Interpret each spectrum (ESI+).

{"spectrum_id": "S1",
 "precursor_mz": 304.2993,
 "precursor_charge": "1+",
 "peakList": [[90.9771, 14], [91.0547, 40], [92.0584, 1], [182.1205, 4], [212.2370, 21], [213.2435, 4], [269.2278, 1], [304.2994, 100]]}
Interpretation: Likely Benzododecinium, CCCCCCCCCCCC[N+](C)(C)Cc1ccccc1 or a close isomer (C21H38N, [M]+). A better scan would help confirm this. (p = 0.90). RT = 7.7 min.
Chance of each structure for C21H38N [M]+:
Benzododecinium, CCCCCCCCCCCC[N+](C)(C)Cc1ccccc1 (0.90)
none of these (0.10)
Annotated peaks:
m/z 304.2994 C21H38N+ precursor
m/z 212.2370 C14H30N+
m/z 91.0547 C7H7+

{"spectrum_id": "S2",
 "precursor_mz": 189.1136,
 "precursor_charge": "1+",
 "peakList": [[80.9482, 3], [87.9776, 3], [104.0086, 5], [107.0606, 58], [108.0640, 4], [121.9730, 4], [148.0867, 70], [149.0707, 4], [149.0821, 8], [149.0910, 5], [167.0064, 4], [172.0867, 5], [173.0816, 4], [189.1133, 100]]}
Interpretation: Ion formula probably C10H13N4+. (p = 0.88). RT = 7.7 min.
Annotated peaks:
m/z 189.1133 C10H13N4+ precursor
m/z 173.0816 C9H9N4+
m/z 172.0867 C10H10N3+
m/z 149.0821 C7H9N4+
m/z 148.0867 C8H10N3+
m/z 107.0606 C6H7N2+

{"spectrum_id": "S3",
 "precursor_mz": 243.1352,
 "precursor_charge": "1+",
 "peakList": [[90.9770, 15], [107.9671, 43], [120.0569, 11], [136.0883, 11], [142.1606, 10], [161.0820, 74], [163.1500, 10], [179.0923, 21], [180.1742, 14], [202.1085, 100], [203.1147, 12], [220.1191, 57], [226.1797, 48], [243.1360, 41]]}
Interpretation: Ion formula C12H15N6+; adduct and structure open. Another ion of the same compound would help confirm this. RT = 7.7 min

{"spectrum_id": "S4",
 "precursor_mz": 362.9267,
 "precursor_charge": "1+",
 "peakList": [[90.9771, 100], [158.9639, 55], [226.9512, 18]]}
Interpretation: Probably not a sample metabolite as such: salt cluster ion, C5H5O10Na6+. (p = 0.94). RT = 7.7 min

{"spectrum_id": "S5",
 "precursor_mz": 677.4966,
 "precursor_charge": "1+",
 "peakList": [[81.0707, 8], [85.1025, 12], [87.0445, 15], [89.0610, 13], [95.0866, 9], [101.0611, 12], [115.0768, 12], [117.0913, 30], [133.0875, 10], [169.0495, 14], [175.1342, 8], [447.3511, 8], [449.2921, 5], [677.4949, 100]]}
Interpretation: Low-mass fragments fit 117.0913 C6H13O2+, 87.0445 C4H7O2+. No confident formula. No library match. RT = 7.6 min

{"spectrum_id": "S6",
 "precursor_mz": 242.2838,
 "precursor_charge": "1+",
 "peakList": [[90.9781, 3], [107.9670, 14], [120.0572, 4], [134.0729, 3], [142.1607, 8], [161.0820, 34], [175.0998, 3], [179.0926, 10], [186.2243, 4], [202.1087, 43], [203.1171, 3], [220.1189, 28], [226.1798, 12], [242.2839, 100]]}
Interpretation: Ion formula probably C16H36N+. Some main peaks are unassigned, so the spectrum may be mixed. RT = 7.6 min

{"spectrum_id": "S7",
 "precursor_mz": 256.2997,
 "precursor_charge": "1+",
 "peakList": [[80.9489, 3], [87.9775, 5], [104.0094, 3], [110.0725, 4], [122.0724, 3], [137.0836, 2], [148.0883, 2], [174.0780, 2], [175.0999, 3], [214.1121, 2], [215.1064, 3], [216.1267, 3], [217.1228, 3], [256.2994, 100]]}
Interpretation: No confident formula. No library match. RT = 7.7 min

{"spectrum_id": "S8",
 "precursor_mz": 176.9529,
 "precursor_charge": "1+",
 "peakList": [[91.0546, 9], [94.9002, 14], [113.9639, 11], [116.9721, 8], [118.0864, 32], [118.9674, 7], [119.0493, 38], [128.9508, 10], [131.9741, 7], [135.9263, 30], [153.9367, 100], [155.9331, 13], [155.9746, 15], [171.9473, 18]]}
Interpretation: Likely inorganic or metal-containing ion. (p = 0.80). RT = 7.8 min

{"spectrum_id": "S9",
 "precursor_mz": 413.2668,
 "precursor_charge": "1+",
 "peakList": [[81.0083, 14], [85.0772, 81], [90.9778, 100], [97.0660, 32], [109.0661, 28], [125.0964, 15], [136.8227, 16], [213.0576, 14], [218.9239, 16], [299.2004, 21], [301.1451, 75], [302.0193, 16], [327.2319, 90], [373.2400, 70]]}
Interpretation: No confident formula. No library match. RT = 7.6 min

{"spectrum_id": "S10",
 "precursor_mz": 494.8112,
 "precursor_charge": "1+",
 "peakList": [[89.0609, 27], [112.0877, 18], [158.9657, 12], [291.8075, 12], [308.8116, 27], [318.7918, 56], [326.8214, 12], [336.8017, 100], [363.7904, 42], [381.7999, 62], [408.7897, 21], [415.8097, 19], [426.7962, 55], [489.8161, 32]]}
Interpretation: Likely inorganic or metal-containing ion. (p = 0.80). RT = 7.5 min

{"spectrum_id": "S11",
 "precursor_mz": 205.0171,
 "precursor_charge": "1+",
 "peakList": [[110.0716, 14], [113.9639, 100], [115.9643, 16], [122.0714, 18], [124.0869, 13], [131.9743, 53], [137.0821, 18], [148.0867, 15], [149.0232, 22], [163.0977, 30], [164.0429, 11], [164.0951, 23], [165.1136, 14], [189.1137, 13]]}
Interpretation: Probably not a sample metabolite as such: iron adduct ion, FeC7H9N4+. A better scan would help confirm this. (p = 0.75). RT = 7.5 min

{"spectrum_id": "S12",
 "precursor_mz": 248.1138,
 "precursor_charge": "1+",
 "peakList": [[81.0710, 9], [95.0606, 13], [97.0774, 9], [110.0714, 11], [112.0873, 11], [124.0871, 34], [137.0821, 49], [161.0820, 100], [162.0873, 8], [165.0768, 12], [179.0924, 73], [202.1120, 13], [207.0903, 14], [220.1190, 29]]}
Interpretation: Ion formula probably C11H14N5O2+. (p = 0.61). RT = 7.5 min.
Annotated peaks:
m/z 220.1190 C10H14N5O+
m/z 179.0924 C8H11N4O+
m/z 165.0768 C7H9N4O+
m/z 161.0820 C8H9N4+
m/z 137.0821 C6H9N4+
m/z 124.0871 C6H10N3+
m/z 112.0873 C5H10N3+
m/z 110.0714 C5H8N3+
m/z 95.0606 C5H7N2+

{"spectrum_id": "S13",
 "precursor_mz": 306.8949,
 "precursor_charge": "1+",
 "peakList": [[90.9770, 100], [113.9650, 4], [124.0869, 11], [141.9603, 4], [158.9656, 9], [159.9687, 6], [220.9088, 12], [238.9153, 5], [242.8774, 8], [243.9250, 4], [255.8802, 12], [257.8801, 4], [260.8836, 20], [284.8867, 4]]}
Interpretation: Likely inorganic or metal-containing ion. (p = 0.80). RT = 7.8 min

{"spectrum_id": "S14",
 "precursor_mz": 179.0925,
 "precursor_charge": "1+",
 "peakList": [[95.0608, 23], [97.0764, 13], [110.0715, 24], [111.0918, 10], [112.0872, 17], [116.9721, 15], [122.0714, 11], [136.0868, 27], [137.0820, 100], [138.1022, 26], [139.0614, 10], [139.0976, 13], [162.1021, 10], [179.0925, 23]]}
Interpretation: Ion formula probably C8H11N4O+. (p = 0.88). RT = 7.6 min.
Annotated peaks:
m/z 179.0925 C8H11N4O+ precursor
m/z 139.0614 C5H7N4O+
m/z 137.0820 C6H9N4+
m/z 136.0868 C7H10N3+
m/z 122.0714 C6H8N3+
m/z 112.0872 C5H10N3+
m/z 111.0918 C6H11N2+
m/z 110.0715 C5H8N3+
m/z 97.0764 C5H9N2+
m/z 95.0608 C5H7N2+

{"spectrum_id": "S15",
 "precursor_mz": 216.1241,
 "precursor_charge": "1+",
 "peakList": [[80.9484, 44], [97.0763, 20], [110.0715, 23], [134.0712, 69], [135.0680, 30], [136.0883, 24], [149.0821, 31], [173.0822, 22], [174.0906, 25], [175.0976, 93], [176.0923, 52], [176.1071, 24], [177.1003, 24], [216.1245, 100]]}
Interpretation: Ion formula C11H14N5+; adduct and structure open. A better scan would help confirm this. RT = 7.5 min

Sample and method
Listed for the study as a whole: Homo sapiens, environmental samples
Acquired on: Orbitrap (Q-Exactive)
Preparation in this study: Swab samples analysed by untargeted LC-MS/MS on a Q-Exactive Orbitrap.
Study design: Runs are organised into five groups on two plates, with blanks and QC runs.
Sample metadata: material: swab
